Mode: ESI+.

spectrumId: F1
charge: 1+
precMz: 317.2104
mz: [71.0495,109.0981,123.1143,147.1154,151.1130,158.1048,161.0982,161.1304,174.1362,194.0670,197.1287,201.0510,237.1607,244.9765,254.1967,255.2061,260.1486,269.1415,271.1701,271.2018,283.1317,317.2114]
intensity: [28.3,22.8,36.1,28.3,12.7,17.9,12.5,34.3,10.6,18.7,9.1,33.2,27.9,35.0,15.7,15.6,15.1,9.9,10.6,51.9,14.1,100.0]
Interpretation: Tentative composition C20H29O3+. Some main peaks are unassigned, so the spectrum may be mixed. It comes off at 6.7 min.

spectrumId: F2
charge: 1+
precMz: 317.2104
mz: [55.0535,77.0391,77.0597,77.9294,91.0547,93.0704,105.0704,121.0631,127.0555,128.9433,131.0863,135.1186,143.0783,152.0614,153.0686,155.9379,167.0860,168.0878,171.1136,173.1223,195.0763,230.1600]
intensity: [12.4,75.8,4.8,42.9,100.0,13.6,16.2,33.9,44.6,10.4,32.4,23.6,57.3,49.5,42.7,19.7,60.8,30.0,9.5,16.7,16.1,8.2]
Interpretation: The ion is C20H29O3+. It comes off at 6.7 min.

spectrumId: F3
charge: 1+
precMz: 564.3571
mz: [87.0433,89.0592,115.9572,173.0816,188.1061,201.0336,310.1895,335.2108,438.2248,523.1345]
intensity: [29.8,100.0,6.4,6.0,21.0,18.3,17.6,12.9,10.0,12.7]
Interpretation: [M+NH4]+ of C24H50O13, probably dodecaethylene glycol, OCCOCCOCCOCCOCCOCCOCCOCCOCCOCCOCCOCCO. (p = 0.83). It comes off at 6.7 min.
Annotated peaks: m/z 87.0433 C4H7O2+; m/z 89.0592 C4H9O2+ (*CCOCCO); m/z 173.0816 C8H13O4+
Possible structures for C24H50O13 [M+NH4]+ (probability): dodecaethylene glycol, OCCOCCOCCOCCOCCOCCOCCOCCOCCOCCOCCOCCO, p=83%; something else, p=17%

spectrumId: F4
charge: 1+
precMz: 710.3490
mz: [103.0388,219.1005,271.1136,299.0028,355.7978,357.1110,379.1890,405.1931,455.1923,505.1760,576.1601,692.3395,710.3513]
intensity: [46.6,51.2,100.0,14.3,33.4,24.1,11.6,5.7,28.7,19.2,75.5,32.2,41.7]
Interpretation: Neutral losses: H2O to 692.3395. Low-mass fragments fit 103.0388 C4H7O3+. Formula: undetermined. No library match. It comes off at 6.7 min.

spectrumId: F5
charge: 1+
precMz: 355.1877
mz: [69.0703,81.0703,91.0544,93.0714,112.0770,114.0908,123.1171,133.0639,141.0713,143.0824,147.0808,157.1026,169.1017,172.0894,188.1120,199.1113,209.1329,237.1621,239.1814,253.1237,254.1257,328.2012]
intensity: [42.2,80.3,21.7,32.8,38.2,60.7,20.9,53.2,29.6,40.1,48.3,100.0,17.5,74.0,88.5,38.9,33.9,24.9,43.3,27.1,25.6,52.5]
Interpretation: Tentative composition C20H28NaO4+. This scan alone may not settle the call. It comes off at 6.7 min.

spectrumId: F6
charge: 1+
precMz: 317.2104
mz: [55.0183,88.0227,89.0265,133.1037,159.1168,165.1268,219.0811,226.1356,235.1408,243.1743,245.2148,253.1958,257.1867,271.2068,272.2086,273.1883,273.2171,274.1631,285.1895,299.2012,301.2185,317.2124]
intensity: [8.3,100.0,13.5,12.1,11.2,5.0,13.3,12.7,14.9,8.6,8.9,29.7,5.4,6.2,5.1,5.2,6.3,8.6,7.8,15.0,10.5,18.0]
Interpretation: Likely formula C20H28O3 ([M+H]+, ion C20H29O3+). Some main peaks are unassigned, so the spectrum may be mixed. It comes off at 6.7 min.

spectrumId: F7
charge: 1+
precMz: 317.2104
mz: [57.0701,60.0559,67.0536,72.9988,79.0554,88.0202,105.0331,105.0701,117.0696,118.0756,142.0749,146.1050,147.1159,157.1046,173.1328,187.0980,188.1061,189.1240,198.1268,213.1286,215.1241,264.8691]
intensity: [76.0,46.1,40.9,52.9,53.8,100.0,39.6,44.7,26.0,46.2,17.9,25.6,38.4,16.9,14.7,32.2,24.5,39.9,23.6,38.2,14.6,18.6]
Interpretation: The ion is C20H29O3+. It comes off at 6.7 min.

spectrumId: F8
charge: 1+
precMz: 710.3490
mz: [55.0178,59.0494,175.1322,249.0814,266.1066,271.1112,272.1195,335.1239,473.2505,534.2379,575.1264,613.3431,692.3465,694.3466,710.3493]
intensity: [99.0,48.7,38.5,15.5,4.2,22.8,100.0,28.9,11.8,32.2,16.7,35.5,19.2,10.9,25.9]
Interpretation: Low-mass fragments fit 59.0494 C3H7O+, 55.0178 C3H3O+. Formula: undetermined. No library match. It comes off at 6.7 min.

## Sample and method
Source: Tolypocladium inflatum
Instrument: 6545 Q-TOF LC/MS
Preparation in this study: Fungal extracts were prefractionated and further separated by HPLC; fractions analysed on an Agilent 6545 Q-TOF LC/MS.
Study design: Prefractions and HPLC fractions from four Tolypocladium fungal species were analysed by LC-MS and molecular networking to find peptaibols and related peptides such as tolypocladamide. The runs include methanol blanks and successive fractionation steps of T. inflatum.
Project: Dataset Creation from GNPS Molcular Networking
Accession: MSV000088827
